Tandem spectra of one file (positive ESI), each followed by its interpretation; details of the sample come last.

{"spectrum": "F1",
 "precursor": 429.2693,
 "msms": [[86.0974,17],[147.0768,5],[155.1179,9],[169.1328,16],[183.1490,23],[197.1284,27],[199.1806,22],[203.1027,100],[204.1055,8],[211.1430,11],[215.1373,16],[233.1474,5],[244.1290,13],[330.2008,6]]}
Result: Peaks explained: 203.1027 C8H15N2O4+, 199.1806 C11H23N2O+, 197.1284 C10H17N2O2+, 183.1490 C10H19N2O+. Likely formula C20H36N4O6 ([M+H]+, ion C20H37N4O6+). Likely class: Polypeptides. Confidence 0.74. Elutes at 2.2 min.

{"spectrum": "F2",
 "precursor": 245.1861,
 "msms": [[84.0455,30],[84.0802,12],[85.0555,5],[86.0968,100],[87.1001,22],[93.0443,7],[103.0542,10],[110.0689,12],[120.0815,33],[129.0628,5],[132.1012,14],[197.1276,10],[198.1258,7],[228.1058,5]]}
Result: Likely formula C12H24N2O3 ([M+H]+, ion C12H25N2O3+). Likely class: Carboxylic acids and derivatives. Confidence 0.79. Elutes at 2.3 min.

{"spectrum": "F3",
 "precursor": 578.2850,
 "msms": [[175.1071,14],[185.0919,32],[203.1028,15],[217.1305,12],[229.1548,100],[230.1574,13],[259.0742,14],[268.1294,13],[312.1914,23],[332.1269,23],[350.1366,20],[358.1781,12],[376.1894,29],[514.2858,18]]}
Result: Likely formula C24H43N5O9S ([M+H]+, ion C24H44N5O9S+). Confidence 0.87. Elutes at 2.3 min.

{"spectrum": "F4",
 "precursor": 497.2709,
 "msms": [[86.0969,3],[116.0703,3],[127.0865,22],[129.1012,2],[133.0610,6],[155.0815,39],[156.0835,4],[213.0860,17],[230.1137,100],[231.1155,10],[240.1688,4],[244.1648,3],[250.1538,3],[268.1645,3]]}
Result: Assigned ions: 230.1137 C9H16N3O4+, 155.0815 C7H11N2O2+, 127.0865 C6H11N2O+. [M+H]+ of C22H36N6O7; a weak lead is CCC(C)C(NC(=O)C1CCCN1C(=O)CN)C(=O)N1CCCC1C(=O)NC(CC(N)=O)C(=O)O or something close to it. Likely class: Polypeptides. Confidence 0.52. Elutes at 2.3 min.
Chance of each structure for C22H36N6O7 [M+H]+: CCC(C)C(NC(=O)C1CCCN1C(=O)CN)C(=O)N1CCCC1C(=O)NC(CC(N)=O)C(=O)O (0.30); CC(C)CC(NC(=O)C1CCCN1C(=O)CN)C(=O)N1CCCC1C(=O)NC(CC(N)=O)C(=O)O (in silico) (0.10); not listed (0.60)

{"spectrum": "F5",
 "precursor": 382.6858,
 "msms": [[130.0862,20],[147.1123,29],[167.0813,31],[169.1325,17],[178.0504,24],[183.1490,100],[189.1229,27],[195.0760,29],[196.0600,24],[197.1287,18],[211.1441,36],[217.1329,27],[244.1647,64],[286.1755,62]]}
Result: No formula scored well. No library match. Elutes at 2.2 min.

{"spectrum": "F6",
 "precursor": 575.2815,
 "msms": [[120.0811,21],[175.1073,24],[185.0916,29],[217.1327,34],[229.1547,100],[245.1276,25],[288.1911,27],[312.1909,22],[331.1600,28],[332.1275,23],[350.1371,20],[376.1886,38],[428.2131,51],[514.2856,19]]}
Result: Fragment formulas: 288.1911 C13H26N3O4+, 245.1276 C14H17N2O2+, 229.1547 C11H21N2O3+, 217.1327 C13H17N2O+, 185.0916 C8H13N2O3+, 175.1073 C7H15N2O3+. [M+H]+ of C27H38N6O8; a weak lead is NC(=O)CCC(NC(=O)C1CCCN1C(=O)C1CCCN1C(=O)C(N)Cc1ccccc1)C(=O)NC(CO)C(=O)O or something close to it. Likely class: Polypeptides. Confidence 0.56. Elutes at 2.3 min.
Chance of each structure for C27H38N6O8 [M+H]+: NC(=O)CCC(NC(=O)C1CCCN1C(=O)C1CCCN1C(=O)C(N)Cc1ccccc1)C(=O)NC(CO)C(=O)O (0.56); not listed (0.44)

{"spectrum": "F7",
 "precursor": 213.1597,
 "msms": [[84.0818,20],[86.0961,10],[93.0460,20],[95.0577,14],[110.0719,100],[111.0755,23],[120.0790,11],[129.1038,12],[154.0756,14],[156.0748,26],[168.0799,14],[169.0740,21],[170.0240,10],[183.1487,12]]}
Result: Neutral losses: CH2O to 183.1487. Tentative composition C11H21N2O2+. Confidence 0.60. Elutes at 2.2 min.

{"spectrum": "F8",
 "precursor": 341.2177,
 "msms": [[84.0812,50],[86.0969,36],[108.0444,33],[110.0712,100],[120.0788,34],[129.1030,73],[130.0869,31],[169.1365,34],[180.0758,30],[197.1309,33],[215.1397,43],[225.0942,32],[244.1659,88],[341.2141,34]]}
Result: Likely formula C16H28N4O4 ([M+H]+, ion C16H29N4O4+). A better scan would help confirm this. Confidence 0.72. Elutes at 2.2 min.

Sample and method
Source given for the study: environmental samples
MS platform: maXis
Preparation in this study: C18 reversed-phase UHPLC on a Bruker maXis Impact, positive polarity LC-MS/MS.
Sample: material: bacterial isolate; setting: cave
Title: Cave Bacteria Metabolic Profiling
